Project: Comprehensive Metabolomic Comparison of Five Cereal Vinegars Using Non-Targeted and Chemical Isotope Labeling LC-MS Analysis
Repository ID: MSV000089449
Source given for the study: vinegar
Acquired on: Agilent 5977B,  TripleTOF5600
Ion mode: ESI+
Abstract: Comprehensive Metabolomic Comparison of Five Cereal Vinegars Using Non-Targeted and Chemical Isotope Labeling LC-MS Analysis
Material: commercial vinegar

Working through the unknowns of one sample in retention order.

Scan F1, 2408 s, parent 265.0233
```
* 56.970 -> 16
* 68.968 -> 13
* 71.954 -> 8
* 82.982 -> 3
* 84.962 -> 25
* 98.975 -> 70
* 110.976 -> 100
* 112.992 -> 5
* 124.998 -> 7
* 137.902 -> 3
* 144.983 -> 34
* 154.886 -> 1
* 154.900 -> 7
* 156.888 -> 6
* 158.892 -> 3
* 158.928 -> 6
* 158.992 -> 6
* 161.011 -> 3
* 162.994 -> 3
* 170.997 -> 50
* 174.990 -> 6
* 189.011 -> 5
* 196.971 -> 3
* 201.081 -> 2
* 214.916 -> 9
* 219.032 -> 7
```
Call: Likely inorganic or metal-containing ion.

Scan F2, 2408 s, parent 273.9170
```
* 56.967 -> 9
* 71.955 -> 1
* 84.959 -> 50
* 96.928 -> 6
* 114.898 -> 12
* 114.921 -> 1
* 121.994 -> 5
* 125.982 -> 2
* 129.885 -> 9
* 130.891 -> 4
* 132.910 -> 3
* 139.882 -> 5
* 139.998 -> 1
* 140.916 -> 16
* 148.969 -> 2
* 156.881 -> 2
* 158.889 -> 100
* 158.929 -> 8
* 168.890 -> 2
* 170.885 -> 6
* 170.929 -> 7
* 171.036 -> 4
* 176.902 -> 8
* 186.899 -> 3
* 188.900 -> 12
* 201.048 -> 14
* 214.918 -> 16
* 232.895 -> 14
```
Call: Likely inorganic or metal-containing ion.

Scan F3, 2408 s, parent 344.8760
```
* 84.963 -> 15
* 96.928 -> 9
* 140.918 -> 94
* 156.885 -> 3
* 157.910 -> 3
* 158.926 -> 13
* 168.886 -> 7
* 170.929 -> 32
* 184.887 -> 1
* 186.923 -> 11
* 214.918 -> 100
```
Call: Likely inorganic or metal-containing ion.
